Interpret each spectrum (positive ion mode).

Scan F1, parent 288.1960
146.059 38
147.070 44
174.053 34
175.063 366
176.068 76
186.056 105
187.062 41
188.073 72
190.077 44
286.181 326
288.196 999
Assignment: Ion formula C18H26NO2+; adduct and structure open. tR 9.9 min.

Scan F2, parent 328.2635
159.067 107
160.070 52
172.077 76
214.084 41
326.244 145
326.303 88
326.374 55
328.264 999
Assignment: Likely formula C22H33NO ([M+H]+, ion C22H34NO+). tR 9.3 min.

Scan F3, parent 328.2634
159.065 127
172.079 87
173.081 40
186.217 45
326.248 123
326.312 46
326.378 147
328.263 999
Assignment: Ion formula C22H34NO+; adduct and structure open. This scan alone may not settle the call. tR 9.3 min.

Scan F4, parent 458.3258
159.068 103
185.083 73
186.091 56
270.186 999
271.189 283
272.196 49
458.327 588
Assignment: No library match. Candidate ion formulas, none certain: C28H44NO4+ 0.36. tR 8.9 min.

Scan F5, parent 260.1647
146.061 65 C9H8NO+
147.067 59
175.063 372
186.052 114
188.069 73 C11H10NO2+ loss of C5H12
189.077 53
258.151 101
260.165 999 C16H22NO2+ (precursor)
Assignment: Likely formula C16H21NO2 ([M+H]+, ion C16H22NO2+). Confidence 0.79. tR 9.6 min.
Candidates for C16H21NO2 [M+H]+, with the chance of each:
  0.39 2-heptyl-3-hydroxy-4(1H)-Quinolone, CCCCCCCc1nc2ccccc2c(O)c1O
  0.61 something else

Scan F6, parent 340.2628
159.069 57
160.077 36 C10H10NO+
172.077 216 C11H10NO+
173.083 109
184.073 37
186.093 33 C12H12NO+
198.091 31 C13H12NO+
199.094 32
205.074 23
214.115 42
338.251 77
340.264 999 C23H34NO+ (precursor)
Assignment: Ion formula probably C23H34NO+. Confidence 0.65. tR 8.8 min.
Candidates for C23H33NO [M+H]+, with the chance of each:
  0.22 1-methyl-8-[(E)-tridec-2-enyl]quinolin-4-one, CCCCCCCCCCC=CCc1cccc2c(=O)ccn(C)c12
  0.78 something else

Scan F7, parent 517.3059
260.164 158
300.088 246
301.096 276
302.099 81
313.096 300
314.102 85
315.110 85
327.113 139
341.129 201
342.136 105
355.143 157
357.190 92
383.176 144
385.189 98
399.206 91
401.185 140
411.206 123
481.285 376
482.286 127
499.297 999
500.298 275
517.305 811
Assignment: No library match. No confident formula. Losses from the precursor: H2O to 499.297, 2 H2O to 481.285. tR 8.8 min.

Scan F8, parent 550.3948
129.055 68 C6H9O3+
135.118 235 C10H15+
136.117 84
147.065 63 C6H11O4+
153.128 419 C10H17O+
163.149 197 C12H19+
171.138 544 C10H19O2+
172.148 79
181.160 367 C12H21O+
189.148 402 C10H21O3+
190.150 63
199.170 630 C12H23O2+
200.175 92
217.179 609 C12H25O3+
218.185 96
260.158 68
351.291 75
369.298 276 C22H41O4+
370.305 83
387.311 999 C22H43O5+
388.313 342
389.309 85 C25H41O3+
Assignment: [M+NH4]+ of C28H52O9; a weak lead is CCCCCCCCCCCC(CC(=O)OC(CCCCC)CC(=O)O)OC1OC(C)C(O)C(O)C1O or something close to it. Class: Fatty Acyls. Confidence 0.52. tR 9.4 min.

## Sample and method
Organisms in the study include: Pseudomonas, Stenotrophomonas, Achromobacter
Instrument: maXis
Sample metadata: health: cystic fibrosis lung isolate; material: bacterial culture
Project: MicrobialIsolates CFlungs
Repository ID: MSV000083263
